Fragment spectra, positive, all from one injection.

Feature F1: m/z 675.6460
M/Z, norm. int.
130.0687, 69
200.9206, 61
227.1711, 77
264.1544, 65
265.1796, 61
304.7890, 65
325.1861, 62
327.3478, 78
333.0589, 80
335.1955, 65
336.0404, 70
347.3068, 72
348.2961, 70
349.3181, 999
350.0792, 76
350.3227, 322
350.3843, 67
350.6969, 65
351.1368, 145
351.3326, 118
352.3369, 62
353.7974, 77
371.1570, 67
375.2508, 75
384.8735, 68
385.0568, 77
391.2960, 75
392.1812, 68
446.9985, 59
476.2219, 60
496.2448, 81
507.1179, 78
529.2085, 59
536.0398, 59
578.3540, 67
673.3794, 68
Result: Tentative composition C40H84N4NaO2+. This ion alone may not settle the call. Confidence 0.52. Retention 6.8 min.

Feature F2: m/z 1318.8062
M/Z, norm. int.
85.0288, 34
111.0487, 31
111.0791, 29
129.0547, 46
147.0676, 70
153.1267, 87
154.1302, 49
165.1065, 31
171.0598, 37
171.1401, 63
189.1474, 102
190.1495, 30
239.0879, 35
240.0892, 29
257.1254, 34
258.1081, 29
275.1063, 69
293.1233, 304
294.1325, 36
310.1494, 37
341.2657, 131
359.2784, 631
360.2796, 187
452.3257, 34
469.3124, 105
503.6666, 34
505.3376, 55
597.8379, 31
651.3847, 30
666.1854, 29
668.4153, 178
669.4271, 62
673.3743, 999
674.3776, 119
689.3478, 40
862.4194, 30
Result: Tentative composition C64H120NO26+. This ion alone may not settle the call. Retention 7.0 min.

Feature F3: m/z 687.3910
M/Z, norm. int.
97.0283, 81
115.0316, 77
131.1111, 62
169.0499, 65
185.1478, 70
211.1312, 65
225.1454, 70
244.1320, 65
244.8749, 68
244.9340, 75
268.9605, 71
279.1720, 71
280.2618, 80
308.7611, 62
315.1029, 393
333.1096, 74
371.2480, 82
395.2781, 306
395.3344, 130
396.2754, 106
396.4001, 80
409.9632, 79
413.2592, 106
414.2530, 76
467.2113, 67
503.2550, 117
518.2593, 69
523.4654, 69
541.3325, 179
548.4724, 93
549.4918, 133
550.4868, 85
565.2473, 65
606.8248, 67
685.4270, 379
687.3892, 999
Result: Tentative composition C33H60NaO13+. This scan alone may not settle the call. Retention 7.2 min.

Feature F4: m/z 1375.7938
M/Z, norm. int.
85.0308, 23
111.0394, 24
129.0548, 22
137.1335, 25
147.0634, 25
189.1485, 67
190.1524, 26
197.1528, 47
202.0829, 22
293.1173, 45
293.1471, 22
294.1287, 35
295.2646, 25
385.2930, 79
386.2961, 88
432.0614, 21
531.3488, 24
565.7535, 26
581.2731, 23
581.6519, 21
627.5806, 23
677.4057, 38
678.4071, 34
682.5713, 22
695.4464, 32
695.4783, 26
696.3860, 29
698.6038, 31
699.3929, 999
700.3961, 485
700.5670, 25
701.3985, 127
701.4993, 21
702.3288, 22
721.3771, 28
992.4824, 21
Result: Composition C68H120NaO26+; not identified further. This ion alone may not settle the call. Some main peaks are unassigned, so the spectrum may be mixed. Retention 7.3 min.

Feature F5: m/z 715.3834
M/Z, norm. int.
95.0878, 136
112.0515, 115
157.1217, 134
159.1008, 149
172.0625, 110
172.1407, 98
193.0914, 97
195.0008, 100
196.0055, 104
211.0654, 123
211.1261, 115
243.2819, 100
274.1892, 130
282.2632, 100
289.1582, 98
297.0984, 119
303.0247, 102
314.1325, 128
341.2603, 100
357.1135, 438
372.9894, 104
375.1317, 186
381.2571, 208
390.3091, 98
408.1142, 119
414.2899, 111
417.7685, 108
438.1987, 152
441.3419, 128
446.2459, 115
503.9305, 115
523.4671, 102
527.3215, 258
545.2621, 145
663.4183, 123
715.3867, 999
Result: Tentative composition C34H60NaO14+. This scan alone may not settle the call. Retention 7.4 min.

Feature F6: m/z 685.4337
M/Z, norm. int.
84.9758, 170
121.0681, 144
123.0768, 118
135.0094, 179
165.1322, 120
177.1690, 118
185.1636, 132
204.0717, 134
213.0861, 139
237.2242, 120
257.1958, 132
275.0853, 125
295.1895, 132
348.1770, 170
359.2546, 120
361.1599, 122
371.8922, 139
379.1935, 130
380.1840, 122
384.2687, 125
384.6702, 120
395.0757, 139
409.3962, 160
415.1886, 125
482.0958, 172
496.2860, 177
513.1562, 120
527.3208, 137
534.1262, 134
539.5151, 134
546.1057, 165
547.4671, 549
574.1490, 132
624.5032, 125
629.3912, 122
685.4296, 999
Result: Composition C42H63NaO4P+; not identified further. This ion alone may not settle the call. Some main peaks are unassigned, so the spectrum may be mixed. Retention 7.5 min.

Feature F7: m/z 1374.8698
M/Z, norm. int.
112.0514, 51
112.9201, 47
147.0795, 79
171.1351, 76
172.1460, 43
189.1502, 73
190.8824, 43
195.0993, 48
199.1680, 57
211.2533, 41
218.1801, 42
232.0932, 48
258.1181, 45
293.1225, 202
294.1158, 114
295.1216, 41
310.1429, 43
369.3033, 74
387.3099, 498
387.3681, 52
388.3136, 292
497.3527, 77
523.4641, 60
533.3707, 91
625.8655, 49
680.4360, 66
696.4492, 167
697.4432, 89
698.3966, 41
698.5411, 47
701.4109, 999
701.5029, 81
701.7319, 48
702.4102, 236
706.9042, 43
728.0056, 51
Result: Tentative composition C68H128NO26+. This ion alone may not settle the call. Some main peaks are unassigned, so the spectrum may be mixed. Retention 7.6 min.

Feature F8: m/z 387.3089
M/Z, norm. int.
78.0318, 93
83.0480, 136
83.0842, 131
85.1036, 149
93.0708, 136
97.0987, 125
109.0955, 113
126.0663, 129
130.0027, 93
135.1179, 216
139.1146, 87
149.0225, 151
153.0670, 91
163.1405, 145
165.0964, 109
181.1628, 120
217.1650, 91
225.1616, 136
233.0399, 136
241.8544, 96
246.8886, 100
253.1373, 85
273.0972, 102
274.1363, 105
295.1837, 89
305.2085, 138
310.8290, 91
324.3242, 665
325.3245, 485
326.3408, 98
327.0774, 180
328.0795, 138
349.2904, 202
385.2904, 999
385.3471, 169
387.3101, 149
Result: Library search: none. No confident formula. Low-mass fragments fit 93.0708 C7H9+, 83.0842 C6H11+. Retention 7.7 min.

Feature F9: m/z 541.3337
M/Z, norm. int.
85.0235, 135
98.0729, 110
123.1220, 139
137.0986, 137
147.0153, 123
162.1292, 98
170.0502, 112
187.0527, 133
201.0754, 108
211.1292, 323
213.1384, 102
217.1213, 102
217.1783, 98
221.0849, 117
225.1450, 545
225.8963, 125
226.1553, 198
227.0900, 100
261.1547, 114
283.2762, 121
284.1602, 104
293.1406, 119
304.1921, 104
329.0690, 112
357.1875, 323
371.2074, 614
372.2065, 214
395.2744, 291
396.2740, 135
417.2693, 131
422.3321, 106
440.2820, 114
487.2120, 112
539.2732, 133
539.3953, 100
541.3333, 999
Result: Tentative composition C27H50NaO9+. Retention 7.7 min.

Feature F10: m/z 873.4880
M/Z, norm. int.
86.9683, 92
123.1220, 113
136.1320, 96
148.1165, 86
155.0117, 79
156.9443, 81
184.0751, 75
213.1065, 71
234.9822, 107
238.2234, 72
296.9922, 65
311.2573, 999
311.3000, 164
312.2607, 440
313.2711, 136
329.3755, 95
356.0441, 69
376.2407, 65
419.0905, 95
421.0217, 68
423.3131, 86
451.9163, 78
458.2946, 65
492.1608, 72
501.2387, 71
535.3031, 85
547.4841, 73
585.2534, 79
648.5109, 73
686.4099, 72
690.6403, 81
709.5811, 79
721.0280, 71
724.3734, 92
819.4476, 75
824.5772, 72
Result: Tentative composition C41H79O15P2+. Confidence 0.57. Retention 7.8 min.
Structure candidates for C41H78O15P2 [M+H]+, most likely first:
  20% CCCCCCC=CCCCCCCCC(=O)OCC(O)COP(=O)(O)OCC(O)COP(=O)(O)OCC(O)COC(=O)CCCCCCCC=CCCCCCC
  7% CC=CCCCCCCCCCCCCC(=O)OCC(COP(=O)(O)OCC(O)COP(=O)(O)OCC(O)CO)OC(=O)CCCCCCCC=CCCCCCC
  6% CCCCCCCCC=CCCCCCC(=O)OCC(O)COP(=O)(O)OCC(O)COP(=O)(O)OCC(O)COC(=O)CCCCCC=CCCCCCCCC
  5% CCCC=CCC=CCCCCCCCC(=O)OCC(O)COP(=O)(O)OCC(O)COP(=O)(O)OCC(O)COC(=O)CCCCCCCCCCCCCCC
  62% not listed

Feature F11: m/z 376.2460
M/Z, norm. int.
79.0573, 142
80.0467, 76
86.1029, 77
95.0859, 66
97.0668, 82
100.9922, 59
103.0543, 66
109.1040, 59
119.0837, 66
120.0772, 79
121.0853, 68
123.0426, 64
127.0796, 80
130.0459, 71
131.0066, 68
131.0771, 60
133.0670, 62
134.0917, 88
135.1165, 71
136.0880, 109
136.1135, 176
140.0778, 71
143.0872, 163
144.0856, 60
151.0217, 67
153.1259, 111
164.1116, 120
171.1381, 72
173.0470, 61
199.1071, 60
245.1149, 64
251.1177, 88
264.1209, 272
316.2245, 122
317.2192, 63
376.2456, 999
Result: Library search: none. No confident formula. Mass differences fit C2H4O2 to 316.2245. Low-mass fragments fit 135.1165 C10H15+, 121.0853 C5H13O3+, 103.0543 C8H7+, 95.0859 C7H11+. Retention 7.9 min.

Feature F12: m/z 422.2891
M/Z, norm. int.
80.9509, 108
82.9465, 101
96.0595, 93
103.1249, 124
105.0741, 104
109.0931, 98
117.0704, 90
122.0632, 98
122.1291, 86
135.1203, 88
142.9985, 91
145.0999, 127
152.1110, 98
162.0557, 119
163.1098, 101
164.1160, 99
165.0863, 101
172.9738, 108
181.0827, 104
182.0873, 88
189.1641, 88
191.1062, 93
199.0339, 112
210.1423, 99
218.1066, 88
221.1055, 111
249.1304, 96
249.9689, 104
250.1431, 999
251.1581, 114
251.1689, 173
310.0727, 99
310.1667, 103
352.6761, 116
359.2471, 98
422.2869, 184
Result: Tentative composition C24H40NO5+. Retention 8.0 min.

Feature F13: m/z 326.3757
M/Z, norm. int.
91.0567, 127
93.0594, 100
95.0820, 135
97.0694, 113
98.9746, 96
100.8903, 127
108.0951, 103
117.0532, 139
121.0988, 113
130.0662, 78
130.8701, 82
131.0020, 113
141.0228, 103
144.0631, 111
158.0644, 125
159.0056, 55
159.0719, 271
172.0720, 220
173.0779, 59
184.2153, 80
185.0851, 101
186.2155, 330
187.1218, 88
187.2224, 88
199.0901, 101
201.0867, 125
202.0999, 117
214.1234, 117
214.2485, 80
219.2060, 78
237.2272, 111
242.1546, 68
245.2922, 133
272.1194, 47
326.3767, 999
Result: Tentative composition C22H48N+. This scan alone may not settle the call. Some main peaks are unassigned, so the spectrum may be mixed. Retention 8.0 min.

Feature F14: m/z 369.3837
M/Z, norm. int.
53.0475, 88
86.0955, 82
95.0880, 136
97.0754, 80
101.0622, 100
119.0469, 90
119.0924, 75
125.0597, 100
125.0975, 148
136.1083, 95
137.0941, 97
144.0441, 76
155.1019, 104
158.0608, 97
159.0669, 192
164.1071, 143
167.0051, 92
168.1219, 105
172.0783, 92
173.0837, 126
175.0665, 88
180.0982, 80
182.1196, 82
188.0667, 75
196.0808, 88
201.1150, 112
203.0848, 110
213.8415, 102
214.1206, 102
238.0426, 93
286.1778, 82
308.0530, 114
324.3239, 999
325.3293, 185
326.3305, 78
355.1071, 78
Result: Tentative composition C23H49N2O+. Retention 8.0 min.

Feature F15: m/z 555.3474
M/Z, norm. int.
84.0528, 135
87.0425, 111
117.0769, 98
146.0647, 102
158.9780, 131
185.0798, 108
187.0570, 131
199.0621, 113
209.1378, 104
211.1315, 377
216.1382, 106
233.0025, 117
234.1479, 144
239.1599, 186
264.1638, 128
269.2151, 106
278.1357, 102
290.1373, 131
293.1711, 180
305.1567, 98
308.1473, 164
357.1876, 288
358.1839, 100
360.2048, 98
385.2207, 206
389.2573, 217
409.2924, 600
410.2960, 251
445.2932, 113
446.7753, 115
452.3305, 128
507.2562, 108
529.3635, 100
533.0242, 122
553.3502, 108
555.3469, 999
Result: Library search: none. No confident formula. Low-mass fragments fit 87.0425 C4H7O2+. Retention 8.1 min.

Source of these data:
Species: Pseudomonas aeruginosa
MS platform: maXis
Study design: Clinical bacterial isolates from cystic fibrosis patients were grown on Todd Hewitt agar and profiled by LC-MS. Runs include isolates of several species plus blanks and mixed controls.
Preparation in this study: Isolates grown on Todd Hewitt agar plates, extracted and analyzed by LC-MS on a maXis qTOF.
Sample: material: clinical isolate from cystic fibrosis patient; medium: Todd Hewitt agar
Study: CF Strains Todd Hewitt Agar
Tags: Cystic fibrosis, bacterial isolates
Accession: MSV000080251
